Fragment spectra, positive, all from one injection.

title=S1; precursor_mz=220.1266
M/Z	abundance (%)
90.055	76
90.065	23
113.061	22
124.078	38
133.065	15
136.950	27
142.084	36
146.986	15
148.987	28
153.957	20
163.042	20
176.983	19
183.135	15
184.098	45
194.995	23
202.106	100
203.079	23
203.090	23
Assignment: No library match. Formula: undetermined. Fragments with one fitting formula: 90.055 C3H8NO2+. Elutes at 336 s.

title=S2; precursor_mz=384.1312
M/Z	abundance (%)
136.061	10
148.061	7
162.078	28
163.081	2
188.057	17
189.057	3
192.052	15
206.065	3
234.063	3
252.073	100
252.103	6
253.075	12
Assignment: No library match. Ranked ion formulas (unconfirmed): C17H22NO9+, score 0.52. If C17H22NO9+: main product ions: 252.103 C16H14NO2+, 252.073 C8H14NO8+, 192.052 C6H10NO6+, 188.057 C7H10NO5+, 162.078 C6H12NO4+. Elutes at 347 s.

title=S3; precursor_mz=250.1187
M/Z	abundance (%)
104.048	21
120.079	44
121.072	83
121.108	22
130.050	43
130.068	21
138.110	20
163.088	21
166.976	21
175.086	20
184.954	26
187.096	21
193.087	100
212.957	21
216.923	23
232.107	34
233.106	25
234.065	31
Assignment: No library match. Ranked ion formulas (unconfirmed): C12H16N3O3+, score 0.51. If C12H16N3O3+: fragments: 232.107 C12H14N3O2+, 193.087 C11H13O3+, 175.086 C10H11N2O+, 163.088 C9H11N2O+, 130.050 C5H8NO3+, 120.079 C8H10N+. Losses from the precursor: H2O to 232.107, C2H5NO2 to 175.086. Elutes at 350 s.

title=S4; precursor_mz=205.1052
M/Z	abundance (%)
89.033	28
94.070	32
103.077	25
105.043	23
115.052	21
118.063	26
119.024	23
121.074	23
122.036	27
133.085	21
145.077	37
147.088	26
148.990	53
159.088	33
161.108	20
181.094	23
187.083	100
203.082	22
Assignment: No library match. Formula: undetermined. Elutes at 343 s.

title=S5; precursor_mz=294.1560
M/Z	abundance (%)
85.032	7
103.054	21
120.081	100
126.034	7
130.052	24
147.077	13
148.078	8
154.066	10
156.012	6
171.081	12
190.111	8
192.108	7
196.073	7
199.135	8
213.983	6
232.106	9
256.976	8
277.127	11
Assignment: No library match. Formula: undetermined. Losses from the precursor: NH3 to 277.127. Elutes at 299 s.

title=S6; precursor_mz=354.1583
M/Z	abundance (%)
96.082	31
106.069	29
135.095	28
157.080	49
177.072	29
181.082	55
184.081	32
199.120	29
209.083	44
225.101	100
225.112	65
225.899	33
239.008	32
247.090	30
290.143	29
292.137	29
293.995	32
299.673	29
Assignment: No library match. Formula: undetermined. Losses from the precursor: C5H7NO3 to 225.112. Fragments with one fitting formula: 96.082 C6H10N+. Elutes at 381 s.

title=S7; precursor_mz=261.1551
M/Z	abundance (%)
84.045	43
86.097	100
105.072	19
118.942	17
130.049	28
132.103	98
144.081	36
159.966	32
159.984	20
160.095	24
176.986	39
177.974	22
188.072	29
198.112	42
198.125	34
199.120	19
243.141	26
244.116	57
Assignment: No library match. Ranked ion formulas (unconfirmed): C10H21N4O4+, score 0.54. If right, neutral C10H20N4O4, [M+H]+. If C10H21N4O4+: peaks explained: 199.120 C8H15N4O2+, 198.125 C9H16N3O2+, 132.103 C6H14NO2+, 130.049 C5H8NO3+, 105.072 C8H9+, 86.097 C5H12N+, 84.045 C4H6NO+. Losses from the precursor: H2O to 243.141. Elutes at 379 s.

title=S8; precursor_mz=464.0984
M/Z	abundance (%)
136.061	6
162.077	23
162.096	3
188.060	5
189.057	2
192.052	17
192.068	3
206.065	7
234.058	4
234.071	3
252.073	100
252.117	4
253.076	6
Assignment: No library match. Ranked ion formulas (unconfirmed): C19H18N3O11+, score 0.25; C20H22N3O6S2+, score 0.13. Elutes at 296 s.

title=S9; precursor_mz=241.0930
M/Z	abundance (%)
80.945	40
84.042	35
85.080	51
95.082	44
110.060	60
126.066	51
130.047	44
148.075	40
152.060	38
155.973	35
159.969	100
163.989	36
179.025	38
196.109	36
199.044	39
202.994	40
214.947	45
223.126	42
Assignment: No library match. Formula: undetermined. Losses from the precursor: C3H6 to 199.044. Elutes at 175 s.

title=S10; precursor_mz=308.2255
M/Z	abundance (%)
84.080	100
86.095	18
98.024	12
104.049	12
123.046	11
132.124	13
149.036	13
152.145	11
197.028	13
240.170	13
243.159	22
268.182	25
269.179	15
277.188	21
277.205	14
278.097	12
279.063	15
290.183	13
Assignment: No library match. Ranked ion formulas (unconfirmed): C18H30NO3+, score 0.55. If right, neutral C18H29NO3, [M+H]+. If C18H30NO3+: fragment formulas: 152.145 C10H18N+, 123.046 C7H7O2+, 104.049 C7H6N+, 98.024 C4H4NO2+, 86.095 C5H12N+, 84.080 C5H10N+. Elutes at 366 s.

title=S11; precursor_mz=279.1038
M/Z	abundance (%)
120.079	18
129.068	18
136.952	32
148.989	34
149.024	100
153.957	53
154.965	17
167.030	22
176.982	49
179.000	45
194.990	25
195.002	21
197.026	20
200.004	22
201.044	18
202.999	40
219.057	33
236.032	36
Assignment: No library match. Formula: undetermined. Elutes at 303 s.

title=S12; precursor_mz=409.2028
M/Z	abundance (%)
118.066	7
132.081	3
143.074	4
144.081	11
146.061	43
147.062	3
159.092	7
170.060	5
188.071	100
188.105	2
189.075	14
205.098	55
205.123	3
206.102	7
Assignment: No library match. Formula: undetermined. Elutes at 368 s.

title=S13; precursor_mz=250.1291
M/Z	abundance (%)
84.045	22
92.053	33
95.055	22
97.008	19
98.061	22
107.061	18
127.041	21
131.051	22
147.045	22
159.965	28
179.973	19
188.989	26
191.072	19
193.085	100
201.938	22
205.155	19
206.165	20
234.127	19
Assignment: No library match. Formula: undetermined. Fragments with one fitting formula: 84.045 C4H6NO+. Elutes at 306 s.

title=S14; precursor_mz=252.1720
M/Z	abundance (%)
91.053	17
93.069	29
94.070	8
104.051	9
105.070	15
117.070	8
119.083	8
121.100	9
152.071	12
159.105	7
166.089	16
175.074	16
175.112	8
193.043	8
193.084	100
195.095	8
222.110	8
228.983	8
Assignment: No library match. Ranked ion formulas (unconfirmed): C13H22N3O2+, score 0.18. Elutes at 359 s.

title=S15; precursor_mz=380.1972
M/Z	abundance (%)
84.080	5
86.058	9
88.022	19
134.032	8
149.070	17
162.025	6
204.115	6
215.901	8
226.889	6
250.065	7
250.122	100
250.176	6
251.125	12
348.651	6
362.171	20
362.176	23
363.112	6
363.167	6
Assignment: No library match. Formula: undetermined. Fragments with one fitting formula: 86.058 C4H8NO+, 84.080 C5H10N+. Elutes at 334 s.

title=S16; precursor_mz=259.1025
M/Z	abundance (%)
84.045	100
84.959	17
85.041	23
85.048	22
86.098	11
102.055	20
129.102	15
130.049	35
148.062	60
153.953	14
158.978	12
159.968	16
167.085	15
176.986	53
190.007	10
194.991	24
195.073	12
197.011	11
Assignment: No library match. Formula: undetermined. Fragments with one fitting formula: 102.055 C4H8NO2+, 85.041 C3H5N2O+. Elutes at 174 s.

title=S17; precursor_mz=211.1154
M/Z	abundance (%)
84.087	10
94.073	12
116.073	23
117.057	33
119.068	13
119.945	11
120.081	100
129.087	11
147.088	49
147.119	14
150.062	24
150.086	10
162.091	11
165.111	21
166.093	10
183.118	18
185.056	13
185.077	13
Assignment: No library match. Formula: undetermined. Losses from the precursor: CO to 183.118, CH3NO to 166.093. Elutes at 351 s.

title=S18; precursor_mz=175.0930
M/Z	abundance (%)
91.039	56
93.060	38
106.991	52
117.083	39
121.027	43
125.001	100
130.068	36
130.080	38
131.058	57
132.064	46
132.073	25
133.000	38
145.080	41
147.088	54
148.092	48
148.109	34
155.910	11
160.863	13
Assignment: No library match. Formula: undetermined. Losses from the precursor: CH2O to 145.080. Fragments with one fitting formula: 132.064 C5H10NO3+. Elutes at 197 s.

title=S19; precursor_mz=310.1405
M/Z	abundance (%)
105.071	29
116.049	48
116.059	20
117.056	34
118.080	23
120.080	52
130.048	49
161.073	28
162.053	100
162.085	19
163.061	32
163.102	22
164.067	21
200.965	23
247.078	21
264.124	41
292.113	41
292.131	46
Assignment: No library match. Ranked ion formulas (unconfirmed): C14H20N3O5+, score 0.16. Elutes at 318 s.

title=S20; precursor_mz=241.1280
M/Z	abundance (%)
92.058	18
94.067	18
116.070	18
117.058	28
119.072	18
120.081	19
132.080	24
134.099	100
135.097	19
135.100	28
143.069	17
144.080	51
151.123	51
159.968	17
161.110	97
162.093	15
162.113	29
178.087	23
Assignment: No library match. Formula: undetermined. Fragments with one fitting formula: 116.070 C5H10NO2+. Elutes at 331 s.

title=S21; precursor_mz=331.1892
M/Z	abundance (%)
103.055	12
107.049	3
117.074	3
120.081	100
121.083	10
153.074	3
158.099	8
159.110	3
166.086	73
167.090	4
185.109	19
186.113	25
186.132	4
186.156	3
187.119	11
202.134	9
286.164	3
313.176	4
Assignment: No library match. Ranked ion formulas (unconfirmed): C15H27N2O6+, score 0.66. If right, neutral C15H26N2O6, [M+H]+. If C15H27N2O6+: fragments: 313.176 C15H25N2O5+, 186.113 C9H16NO3+, 185.109 C12H13N2+, 166.086 C9H12NO2+, 120.081 C8H10N+, 103.055 C8H7+. Elutes at 292 s.

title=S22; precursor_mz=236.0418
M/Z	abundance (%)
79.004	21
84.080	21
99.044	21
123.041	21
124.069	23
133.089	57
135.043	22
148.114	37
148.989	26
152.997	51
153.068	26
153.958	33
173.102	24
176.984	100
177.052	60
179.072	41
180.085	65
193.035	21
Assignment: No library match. Formula: undetermined. Losses from the precursor: HNCO to 193.035. Fragments with one fitting formula: 84.080 C5H10N+. Elutes at 354 s.

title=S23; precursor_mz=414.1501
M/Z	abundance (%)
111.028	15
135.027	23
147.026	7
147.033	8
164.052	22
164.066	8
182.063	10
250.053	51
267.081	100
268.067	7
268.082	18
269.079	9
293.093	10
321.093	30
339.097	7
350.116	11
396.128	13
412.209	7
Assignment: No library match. Ranked ion formulas (unconfirmed): C21H24N3O4S+, score 0.30. Elutes at 386 s.

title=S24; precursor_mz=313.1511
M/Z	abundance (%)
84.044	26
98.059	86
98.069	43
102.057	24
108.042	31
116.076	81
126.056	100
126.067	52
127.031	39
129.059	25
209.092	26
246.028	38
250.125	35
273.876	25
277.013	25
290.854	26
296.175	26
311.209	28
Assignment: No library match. Formula: undetermined. Fragments with one fitting formula: 102.057 C4H8NO2+. Elutes at 337 s.

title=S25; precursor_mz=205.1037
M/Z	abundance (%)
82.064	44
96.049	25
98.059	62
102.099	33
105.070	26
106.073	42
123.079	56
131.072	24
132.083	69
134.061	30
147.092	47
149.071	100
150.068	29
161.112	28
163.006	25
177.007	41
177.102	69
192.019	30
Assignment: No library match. Formula: undetermined. Losses from the precursor: CO2 to 161.112. Elutes at 403 s.
